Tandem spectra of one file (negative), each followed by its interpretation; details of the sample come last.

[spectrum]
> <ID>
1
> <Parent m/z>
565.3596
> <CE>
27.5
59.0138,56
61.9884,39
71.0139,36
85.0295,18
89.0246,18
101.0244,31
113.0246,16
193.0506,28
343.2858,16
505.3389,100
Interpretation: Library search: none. Formula: undetermined. Mass differences fit C2H4O2 to 505.3389. By mass alone: 113.0246 C5H5O3-, 101.0244 C4H5O3-, 89.0246 C3H5O3-, 85.0295 C4H5O2-, 71.0139 C3H3O2-, 59.0138 C2H3O2-. Often a marker: 113.0246 (hexuronic acid or hexose fragment), 89.0246 (lactate); isomers are possible.

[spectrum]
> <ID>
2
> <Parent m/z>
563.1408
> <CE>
27.5
88.9881,7 [C2HO4-]
145.0297,5 [C9H5O2-]
151.0038,4
227.0350,31 [C13H7O4-]
255.0300,72
256.0355,7
284.0327,100 [C15H8O6-•]
285.0394,15
473.2023,8
563.1405,82 [C26H27O14- precursor]
Interpretation: [M-H]- of C26H28O14; a weak lead is CC1OC(OC2C(Oc3c(-c4ccc(O)cc4)oc4cc(O)cc(O)c4c3=O)OCC(O)C2O)C(O)C(O)C1O or something close to it. Class: Flavonoids. Estimated probability 0.53.
Possible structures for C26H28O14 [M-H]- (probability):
  Artabotryside B, CC1OC(OC2C(Oc3c(-c4ccc(O)cc4)oc4cc(O)cc(O)c4c3=O)OC(CO)C2O)C(O)C(O)C1O: 30%
  CC1OC(OC2C(Oc3c(-c4ccc(O)cc4)oc4cc(O)cc(O)c4c3=O)OCC(O)C2O)C(O)C(O)C1O: 8%
  something else: 62%

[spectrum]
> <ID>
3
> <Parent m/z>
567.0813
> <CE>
27.5
61.9883,5
96.9602,10 [HO4S-]
125.0246,6 [C6H5O3-]
135.0453,100 [C8H7O2-]
145.0296,10 [C9H5O2-]
169.0144,6 [C7H5O5-]
179.0351,80 [C9H7O4-]
387.0389,9 [C15H15O10S-]
487.1248,12 [C24H23O11- loss of SO3]
567.0829,22 [C24H23O14S- precursor]
Interpretation: Ion C24H23O14S-, likely [M-H]- of C24H24O14S; structure open. Estimated probability 0.90.

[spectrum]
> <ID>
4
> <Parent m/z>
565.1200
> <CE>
27.5
59.0139,16 [C2H3O2-]
269.9807,6
285.0044,9
297.9755,29
312.9991,57
314.0041,6
328.0224,60
329.0296,11
343.0459,100 [C17H11O8-]
344.0491,7
Interpretation: [M+CH3COO]- of C23H22O13; a weak lead is TMEG, COc1cc2c(=O)oc3c(OC)c(OC4OC(CO)C(O)C(O)C4O)cc4c(=O)oc(c1OC)c2c34 or something close to it. Estimated probability 0.51.
Possible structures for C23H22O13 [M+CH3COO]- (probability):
  TMEG, COc1cc2c(=O)oc3c(OC)c(OC4OC(CO)C(O)C(O)C4O)cc4c(=O)oc(c1OC)c2c34: 13%
  COc1cc2c(=O)oc3c(OC)c(OC4C(O)C(O)OC(CO)C4O)cc4c(=O)oc(c1OC)c2c34: 6%
  COc1cc2c(=O)oc3c(OC)c(OC4OC(OC)C(O)C(O)C4O)cc4c(=O)oc(c1OC)c2c34: 3%
  something else: 78%

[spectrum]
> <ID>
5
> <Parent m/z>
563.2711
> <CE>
27.5
59.0139,35 [C2H3O2-]
71.0139,37 [C3H3O2-]
73.0295,11 [C3H5O2-]
85.0296,12 [C4H5O2-]
89.0246,25 [C3H5O3-]
101.0246,26 [C4H5O3-]
131.0351,10 [C5H7O4-]
371.2080,16 [C19H31O7-]
503.2504,100 [C24H39O11- loss of C2H4O2]
504.2537,13
Interpretation: [M+CH3COO]- of C24H40O11; a weak lead is CC1=C(CCC(C)OC2OC(COC3OCC(O)C(O)C3O)C(O)C(O)C2O)C(C)(C)CC(=O)C1 or something close to it. Estimated probability 0.56.
Possible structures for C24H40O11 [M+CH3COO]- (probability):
  CC1=C(CCC(C)OC2OC(COC3OCC(O)C(O)C3O)C(O)C(O)C2O)C(C)(C)CC(=O)C1: 11%
  something else: 89%

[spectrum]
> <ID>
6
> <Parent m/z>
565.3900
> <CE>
27.5
151.0402,4 [C8H7O3-]
153.0557,4 [C8H9O3-]
179.0352,8 [C9H7O4-]
180.0430,18 [C9H8O4-•]
194.0589,7 [C10H10O4-•]
207.0666,8 [C11H11O4-]
317.1762,4 [C19H25O4-]
383.2192,4
411.2527,4
565.3906,100 [C36H53O5- precursor]
Interpretation: Best ion formula, uncertain: C36H53O5-. Estimated probability 0.61.

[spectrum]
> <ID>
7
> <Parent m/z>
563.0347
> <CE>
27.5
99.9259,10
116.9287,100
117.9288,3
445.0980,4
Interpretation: Likely inorganic or metal-containing ion. Estimated probability 0.65.

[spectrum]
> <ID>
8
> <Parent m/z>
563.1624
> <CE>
27.5
87.0088,28 [C3H3O3-]
173.0093,35 [C6H5O6-]
179.0353,12 [C9H7O4-]
193.0872,12 [C11H13O3-]
209.0822,15 [C11H13O4-]
262.0484,13 [C13H10O6-•]
265.0713,12 [C13H13O6-]
277.0719,30 [C14H13O6-]
337.0933,37 [C16H17O8-]
563.1618,100 [C23H31O16- precursor]
Interpretation: Best ion formula, uncertain: C23H31O16-. Estimated probability 0.83.

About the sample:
Source given for the study: Syzygium hancei
Mass spectrometer: Q Exactive
Project: Reference metabolome of Syzygium hancei, several tissues, redundant spectra removed
